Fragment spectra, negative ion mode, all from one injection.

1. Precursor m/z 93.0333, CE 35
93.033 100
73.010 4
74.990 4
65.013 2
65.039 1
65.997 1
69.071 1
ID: Neutral losses: CO to 65.039. No formula scored well. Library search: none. RT = 5.7 min

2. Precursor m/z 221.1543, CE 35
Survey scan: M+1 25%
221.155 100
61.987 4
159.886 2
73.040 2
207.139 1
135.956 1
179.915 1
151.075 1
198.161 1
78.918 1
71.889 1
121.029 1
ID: Tentative composition C14H21O2-. A better scan would help confirm this. RT = 5.7 min

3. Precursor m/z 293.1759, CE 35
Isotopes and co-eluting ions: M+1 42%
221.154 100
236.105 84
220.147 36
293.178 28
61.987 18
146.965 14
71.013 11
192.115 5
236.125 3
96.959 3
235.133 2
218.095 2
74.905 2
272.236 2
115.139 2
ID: Ion formula C17H25O4-; adduct and structure open. A better scan would help confirm this. Estimated probability 0.98. RT = 5.7 min.
Peaks:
220.147 C14H20O2-•
221.154 C14H21O2-
236.105 C13H16O4-•
293.178 C17H25O4- (precursor)

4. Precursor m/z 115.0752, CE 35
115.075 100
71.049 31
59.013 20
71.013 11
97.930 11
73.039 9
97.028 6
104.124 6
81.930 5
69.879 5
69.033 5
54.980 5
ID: Neutral losses: C2H6O to 69.033, C4H8 to 59.013. No formula scored well. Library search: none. RT = 5.7 min

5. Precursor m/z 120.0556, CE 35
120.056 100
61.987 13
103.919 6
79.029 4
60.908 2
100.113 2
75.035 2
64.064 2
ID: Neutral losses: CH3NO to 75.035. No formula scored well. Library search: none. RT = 5.8 min

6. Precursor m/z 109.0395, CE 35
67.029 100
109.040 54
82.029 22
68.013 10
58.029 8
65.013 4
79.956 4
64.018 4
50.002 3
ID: Neutral losses: HCN to 82.029, C2H2O to 67.029. No formula scored well. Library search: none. RT = 5.8 min

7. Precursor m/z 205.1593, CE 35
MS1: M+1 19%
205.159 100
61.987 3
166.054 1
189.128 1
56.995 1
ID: Tentative composition C14H21O-. RT = 5.8 min

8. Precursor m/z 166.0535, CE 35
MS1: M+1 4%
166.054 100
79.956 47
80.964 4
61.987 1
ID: Likely inorganic or metal-containing ion. A better scan would help confirm this. Estimated probability 0.78. RT = 5.8 min

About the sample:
MS platform: Q Exactive
Run details: method: HILIC negative mode DDA; run type: pooled QC; chromatography: HILIC; SeQuant ZIC- pHILIC (150 x 2.1mm,5um); material: Marine particulate matter
Title: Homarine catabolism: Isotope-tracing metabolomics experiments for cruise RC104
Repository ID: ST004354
